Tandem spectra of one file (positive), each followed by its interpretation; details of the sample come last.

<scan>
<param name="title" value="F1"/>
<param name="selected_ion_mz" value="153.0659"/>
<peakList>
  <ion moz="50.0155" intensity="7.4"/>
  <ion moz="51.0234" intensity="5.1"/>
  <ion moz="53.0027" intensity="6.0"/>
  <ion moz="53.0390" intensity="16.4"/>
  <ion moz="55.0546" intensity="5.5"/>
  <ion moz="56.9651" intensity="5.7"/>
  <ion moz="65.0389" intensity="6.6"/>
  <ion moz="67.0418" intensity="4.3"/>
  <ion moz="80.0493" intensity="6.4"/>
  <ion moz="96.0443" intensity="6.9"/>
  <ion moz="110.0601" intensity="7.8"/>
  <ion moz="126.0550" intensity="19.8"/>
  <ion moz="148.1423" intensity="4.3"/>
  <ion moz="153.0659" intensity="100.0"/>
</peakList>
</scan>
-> Likely N1-Methyl-2-pyridone-5-carboxamide, Cn1cc(C(N)=O)ccc1=O (C7H8N2O2, [M+H]+). Likely class: Pyridines and derivatives. RT = 2.2 min.
Fragment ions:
- m/z 153.0659 C7H9N2O2+ (precursor)
- m/z 126.0550 C6H8NO2+ loss of HCN
- m/z 110.0601 C6H8NO+ loss of HNCO
- m/z 96.0443 C5H6NO+ loss of C2H3NO
- m/z 80.0493 C5H6N+ loss of C2H3NO2
- m/z 65.0389 C5H5+ loss of C2H4N2O2
- m/z 55.0546 C4H7+ loss of C3H2N2O2
- m/z 53.0390 C4H5+ loss of C3H4N2O2
- m/z 53.0027 C3HO+ loss of C4H8N2O
- m/z 51.0234 C4H3+ loss of C3H6N2O2
- m/z 50.0155 C4H2+•
Structure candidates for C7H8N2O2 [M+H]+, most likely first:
- N1-Methyl-2-pyridone-5-carboxamide, Cn1cc(C(N)=O)ccc1=O (90%)
- other (10%)

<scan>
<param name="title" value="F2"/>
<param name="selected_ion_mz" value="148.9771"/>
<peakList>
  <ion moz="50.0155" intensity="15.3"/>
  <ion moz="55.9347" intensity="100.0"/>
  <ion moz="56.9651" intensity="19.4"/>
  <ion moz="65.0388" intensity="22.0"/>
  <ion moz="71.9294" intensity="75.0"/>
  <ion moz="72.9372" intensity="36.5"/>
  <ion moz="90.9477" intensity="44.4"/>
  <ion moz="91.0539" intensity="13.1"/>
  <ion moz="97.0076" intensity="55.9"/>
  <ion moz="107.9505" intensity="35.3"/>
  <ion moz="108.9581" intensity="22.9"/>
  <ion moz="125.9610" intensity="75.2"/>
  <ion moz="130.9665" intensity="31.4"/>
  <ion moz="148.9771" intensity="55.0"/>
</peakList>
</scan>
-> Reads as inorganic or metal-containing ion. RT = 2.2 min

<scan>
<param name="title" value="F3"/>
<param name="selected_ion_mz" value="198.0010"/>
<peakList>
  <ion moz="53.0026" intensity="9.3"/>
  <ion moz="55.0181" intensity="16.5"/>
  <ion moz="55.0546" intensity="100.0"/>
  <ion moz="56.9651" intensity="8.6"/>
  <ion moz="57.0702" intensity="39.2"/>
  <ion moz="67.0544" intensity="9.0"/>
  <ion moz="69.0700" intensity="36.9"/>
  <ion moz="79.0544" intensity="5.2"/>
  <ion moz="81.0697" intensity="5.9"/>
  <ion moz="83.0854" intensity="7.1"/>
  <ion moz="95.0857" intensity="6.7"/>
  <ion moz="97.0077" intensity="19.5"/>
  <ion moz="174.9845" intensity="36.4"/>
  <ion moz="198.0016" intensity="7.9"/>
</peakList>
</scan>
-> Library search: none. No confident formula. RT = 2.2 min

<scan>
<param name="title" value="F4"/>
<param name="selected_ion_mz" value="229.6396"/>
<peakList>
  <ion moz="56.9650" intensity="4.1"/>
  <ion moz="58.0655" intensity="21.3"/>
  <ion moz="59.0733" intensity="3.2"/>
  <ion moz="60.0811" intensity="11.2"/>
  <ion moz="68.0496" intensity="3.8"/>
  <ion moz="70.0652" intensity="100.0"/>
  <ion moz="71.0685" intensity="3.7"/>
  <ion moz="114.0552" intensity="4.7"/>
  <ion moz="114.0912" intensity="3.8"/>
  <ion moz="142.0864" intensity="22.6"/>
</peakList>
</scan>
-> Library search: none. No confident formula. RT = 2.2 min

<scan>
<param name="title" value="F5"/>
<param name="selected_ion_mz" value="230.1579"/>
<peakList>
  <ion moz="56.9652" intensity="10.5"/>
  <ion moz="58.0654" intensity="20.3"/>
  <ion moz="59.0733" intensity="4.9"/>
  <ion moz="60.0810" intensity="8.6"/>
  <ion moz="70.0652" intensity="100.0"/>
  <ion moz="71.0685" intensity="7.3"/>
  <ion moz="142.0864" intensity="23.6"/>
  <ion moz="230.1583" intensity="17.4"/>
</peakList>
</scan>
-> Ion formula C11H21N2O3+; adduct and structure open. The selected precursor is its M+1 isotope peak. RT = 2.2 min

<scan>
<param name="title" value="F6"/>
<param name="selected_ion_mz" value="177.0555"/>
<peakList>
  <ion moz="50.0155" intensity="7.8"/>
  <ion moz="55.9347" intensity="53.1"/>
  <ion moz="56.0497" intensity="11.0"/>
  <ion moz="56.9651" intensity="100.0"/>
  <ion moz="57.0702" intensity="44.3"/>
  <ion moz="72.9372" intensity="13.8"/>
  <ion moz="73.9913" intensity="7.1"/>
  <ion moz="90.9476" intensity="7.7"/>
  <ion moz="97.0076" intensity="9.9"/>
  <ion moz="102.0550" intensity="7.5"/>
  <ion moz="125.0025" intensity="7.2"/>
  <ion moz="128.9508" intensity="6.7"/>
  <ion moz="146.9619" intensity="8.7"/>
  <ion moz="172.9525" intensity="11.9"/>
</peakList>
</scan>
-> Ion formula probably C10H9O3+. The call may need more than this one scan. Much of the strong signal is not assigned to this ion. RT = 2.2 min

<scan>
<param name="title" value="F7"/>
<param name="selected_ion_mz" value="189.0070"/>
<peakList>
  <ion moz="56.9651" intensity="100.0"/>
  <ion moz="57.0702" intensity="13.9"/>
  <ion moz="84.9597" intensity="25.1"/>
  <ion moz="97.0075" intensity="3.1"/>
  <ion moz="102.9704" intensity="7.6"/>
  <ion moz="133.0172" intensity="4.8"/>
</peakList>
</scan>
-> Reads as calcium adduct ion (CaC5H9O5+). RT = 2.2 min

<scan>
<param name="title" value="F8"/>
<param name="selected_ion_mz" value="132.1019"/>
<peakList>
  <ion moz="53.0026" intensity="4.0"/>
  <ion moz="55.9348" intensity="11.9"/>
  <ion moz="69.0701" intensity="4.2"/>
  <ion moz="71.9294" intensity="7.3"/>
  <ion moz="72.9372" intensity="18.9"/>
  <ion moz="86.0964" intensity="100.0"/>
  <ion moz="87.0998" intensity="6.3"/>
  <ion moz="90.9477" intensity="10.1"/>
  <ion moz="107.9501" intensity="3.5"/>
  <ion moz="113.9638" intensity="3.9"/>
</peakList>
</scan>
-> Tentatively Isoleucine, CCC(C)C(N)C(=O)O or a related isomer (C6H13NO2, [M+H]+). Likely class: Carboxylic acids and derivatives. RT = 2.3 min.
Fragment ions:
- m/z 86.0964 C5H12N+ loss of CH2O2
- m/z 69.0701 C5H9+ loss of CH5NO2
Structure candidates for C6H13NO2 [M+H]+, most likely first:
- Isoleucine, CCC(C)C(N)C(=O)O (62%)
- Leucine, CC(C)CC(N)C(=O)O (6%)
- other (32%)

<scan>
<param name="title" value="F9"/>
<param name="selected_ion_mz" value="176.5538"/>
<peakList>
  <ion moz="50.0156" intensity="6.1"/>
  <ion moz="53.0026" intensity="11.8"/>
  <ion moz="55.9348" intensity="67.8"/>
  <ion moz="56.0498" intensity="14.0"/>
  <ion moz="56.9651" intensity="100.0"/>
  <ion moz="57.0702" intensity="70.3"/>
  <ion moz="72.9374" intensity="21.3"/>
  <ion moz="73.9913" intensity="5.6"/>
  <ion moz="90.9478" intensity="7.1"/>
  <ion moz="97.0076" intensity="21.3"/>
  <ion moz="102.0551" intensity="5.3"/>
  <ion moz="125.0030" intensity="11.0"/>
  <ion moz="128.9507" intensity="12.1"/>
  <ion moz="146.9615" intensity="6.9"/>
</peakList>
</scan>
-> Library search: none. No confident formula. RT = 2.3 min

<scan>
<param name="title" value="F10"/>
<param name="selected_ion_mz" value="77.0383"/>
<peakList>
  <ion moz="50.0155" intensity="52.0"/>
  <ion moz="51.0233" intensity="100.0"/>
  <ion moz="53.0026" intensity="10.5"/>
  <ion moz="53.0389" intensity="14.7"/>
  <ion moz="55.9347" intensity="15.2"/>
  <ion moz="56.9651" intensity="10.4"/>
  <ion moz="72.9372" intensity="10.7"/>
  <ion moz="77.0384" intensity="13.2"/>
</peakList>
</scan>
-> Ion formula probably C6H5+. RT = 2.3 min.
Fragment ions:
- m/z 77.0384 C6H5+ (precursor)
- m/z 51.0233 C4H3+ loss of C2H2
- m/z 50.0155 C4H2+•

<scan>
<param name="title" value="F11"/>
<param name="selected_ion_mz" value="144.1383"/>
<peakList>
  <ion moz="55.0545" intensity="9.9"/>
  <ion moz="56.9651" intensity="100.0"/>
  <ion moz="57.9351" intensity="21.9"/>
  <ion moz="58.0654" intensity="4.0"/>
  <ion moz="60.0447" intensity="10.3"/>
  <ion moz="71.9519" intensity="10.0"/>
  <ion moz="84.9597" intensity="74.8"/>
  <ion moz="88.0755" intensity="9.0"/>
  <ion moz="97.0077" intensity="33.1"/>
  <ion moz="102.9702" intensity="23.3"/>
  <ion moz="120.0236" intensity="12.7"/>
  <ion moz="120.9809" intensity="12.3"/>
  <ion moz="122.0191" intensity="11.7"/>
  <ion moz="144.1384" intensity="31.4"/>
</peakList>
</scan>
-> Ion formula probably C8H18NO+. The call may need more than this one scan. Much of the strong signal is not assigned to this ion. RT = 2.3 min

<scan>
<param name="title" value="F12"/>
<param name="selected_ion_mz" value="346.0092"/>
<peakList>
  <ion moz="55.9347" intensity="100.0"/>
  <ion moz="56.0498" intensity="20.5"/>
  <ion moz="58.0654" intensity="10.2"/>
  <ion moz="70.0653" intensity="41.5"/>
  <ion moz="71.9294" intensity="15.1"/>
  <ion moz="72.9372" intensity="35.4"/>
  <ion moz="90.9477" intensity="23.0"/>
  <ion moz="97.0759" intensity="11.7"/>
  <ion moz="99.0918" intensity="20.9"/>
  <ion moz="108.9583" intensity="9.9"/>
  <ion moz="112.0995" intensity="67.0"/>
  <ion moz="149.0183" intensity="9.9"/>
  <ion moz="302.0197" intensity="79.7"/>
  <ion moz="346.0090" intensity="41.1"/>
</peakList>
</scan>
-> Reads as iron adduct ion (FeC10H14N2O8+). RT = 2.3 min

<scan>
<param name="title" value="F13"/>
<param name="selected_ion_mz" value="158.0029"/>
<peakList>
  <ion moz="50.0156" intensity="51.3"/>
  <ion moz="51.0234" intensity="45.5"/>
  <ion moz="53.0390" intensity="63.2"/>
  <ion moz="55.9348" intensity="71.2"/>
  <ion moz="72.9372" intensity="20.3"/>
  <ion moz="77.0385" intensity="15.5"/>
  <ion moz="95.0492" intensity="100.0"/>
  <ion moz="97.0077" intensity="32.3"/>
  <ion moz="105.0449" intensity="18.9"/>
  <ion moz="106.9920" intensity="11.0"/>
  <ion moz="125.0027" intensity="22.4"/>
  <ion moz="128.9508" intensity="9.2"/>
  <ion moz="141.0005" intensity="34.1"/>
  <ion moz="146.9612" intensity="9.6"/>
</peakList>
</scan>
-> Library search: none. No confident formula. RT = 2.3 min

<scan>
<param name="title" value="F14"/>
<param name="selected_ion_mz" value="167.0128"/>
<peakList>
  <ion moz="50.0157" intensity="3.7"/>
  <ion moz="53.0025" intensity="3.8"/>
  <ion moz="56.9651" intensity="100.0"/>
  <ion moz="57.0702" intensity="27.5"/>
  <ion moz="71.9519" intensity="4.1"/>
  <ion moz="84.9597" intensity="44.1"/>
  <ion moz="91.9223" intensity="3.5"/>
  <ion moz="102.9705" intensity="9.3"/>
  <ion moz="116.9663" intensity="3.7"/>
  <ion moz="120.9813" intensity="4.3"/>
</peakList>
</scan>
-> Reads as inorganic or metal-containing ion. RT = 2.3 min

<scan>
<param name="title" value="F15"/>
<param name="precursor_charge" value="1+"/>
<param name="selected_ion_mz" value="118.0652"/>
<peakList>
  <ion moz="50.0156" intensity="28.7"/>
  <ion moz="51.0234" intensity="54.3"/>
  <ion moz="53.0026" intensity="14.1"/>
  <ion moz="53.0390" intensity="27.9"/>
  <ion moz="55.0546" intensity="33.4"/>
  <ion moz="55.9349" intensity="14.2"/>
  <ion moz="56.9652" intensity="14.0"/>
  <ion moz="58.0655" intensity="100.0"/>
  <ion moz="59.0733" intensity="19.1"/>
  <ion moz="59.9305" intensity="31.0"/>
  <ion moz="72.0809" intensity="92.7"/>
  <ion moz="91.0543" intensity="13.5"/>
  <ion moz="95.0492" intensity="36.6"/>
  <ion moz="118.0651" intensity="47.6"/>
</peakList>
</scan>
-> Ion formula C8H8N+; adduct and structure open. RT = 2.3 min

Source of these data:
Species: Homo sapiens
Instrument: Q Exactive
Study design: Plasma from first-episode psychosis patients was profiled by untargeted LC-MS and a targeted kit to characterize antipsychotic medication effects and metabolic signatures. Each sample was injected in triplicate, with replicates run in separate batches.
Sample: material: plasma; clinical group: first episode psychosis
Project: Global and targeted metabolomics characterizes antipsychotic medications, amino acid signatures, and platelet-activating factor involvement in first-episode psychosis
